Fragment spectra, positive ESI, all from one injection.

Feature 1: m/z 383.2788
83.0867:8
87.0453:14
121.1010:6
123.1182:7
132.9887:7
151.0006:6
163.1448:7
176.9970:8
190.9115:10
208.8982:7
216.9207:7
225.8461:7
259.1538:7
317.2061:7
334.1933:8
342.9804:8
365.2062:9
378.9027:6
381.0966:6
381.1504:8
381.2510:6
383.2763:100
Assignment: Best ion formula, uncertain: C22H39O5+. Elutes at 13.9 min.

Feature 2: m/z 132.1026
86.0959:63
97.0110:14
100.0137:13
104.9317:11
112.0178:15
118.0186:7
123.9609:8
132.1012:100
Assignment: The ion is C6H14NO2+. This scan alone may not settle the call. Elutes at 14.0 min.

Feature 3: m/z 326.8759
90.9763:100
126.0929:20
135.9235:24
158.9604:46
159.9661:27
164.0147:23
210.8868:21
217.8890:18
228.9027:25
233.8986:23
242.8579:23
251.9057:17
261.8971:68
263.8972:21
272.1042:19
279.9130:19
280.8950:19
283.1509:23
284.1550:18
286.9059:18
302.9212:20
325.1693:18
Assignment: Likely inorganic or metal-containing ion. This scan alone may not settle the call. Estimated probability 0.66. Elutes at 14.0 min.

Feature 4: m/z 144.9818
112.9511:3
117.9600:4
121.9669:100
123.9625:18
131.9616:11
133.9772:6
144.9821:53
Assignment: Likely inorganic or metal-containing ion. Estimated probability 0.80. Elutes at 14.0 min.

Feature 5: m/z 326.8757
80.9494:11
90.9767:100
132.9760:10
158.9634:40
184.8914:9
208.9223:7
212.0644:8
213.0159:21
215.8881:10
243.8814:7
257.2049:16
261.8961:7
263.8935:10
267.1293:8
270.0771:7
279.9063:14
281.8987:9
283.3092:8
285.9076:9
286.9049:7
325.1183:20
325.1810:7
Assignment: Likely inorganic or metal-containing ion. This scan alone may not settle the call. Estimated probability 0.62. Elutes at 14.1 min.

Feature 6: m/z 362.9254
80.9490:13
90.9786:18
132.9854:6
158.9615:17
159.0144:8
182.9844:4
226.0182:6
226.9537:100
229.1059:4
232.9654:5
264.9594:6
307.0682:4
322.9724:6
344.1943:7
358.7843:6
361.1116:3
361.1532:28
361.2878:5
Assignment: Likely inorganic or metal-containing ion. This scan alone may not settle the call. Estimated probability 0.73. Elutes at 14.5 min.

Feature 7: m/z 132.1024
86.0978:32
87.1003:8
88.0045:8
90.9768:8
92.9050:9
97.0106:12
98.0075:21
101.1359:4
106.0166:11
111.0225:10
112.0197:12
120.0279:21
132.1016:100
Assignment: The ion is C6H14NO2+. Elutes at 14.0 min.

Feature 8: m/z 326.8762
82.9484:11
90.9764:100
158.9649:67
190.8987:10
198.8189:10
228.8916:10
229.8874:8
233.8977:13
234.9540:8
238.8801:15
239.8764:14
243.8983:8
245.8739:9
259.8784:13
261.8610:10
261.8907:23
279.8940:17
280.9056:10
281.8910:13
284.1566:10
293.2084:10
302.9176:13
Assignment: Likely inorganic or metal-containing ion. This scan alone may not settle the call. Estimated probability 0.76. Elutes at 14.1 min.

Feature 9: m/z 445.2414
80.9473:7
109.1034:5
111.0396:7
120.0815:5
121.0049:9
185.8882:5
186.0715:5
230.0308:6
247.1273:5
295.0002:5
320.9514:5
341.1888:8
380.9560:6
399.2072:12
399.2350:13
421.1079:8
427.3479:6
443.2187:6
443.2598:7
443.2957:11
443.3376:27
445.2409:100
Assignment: Neutral losses: CH2O2 to 399.2350. Fragments with one fitting formula: 120.0815 C8H10N+. Elutes at 13.9 min.

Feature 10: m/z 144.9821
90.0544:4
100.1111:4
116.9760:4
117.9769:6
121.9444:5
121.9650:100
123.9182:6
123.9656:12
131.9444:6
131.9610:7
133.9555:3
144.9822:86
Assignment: Likely inorganic or metal-containing ion. Estimated probability 0.80. Elutes at 13.9 min.

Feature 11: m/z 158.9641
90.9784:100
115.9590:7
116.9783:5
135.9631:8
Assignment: Likely salt cluster ion: C2H2O4Na3+. This scan alone may not settle the call. Estimated probability 0.95. Elutes at 14.3 min.

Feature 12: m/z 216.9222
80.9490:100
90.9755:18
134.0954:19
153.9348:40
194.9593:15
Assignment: Best ion formula, uncertain: C5H4Cl3O3+. Elutes at 13.8 min.

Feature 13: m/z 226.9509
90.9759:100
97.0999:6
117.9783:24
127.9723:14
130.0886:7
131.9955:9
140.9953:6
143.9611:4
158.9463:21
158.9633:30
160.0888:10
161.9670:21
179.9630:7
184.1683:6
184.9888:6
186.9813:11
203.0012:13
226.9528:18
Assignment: Likely inorganic or metal-containing ion. Estimated probability 0.80. Elutes at 14.5 min.

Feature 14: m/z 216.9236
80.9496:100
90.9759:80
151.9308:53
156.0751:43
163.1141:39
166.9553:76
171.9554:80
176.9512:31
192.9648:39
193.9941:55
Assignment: Best ion formula, uncertain: C5H4Cl3O3+. This scan alone may not settle the call. Elutes at 13.9 min.

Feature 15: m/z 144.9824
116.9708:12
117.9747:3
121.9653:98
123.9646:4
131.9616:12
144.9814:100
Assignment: Likely inorganic or metal-containing ion. Estimated probability 0.80. Elutes at 13.9 min.

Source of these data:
Organism or sample type: Mus musculus
Instrument: maXis
Material: cecum
Study: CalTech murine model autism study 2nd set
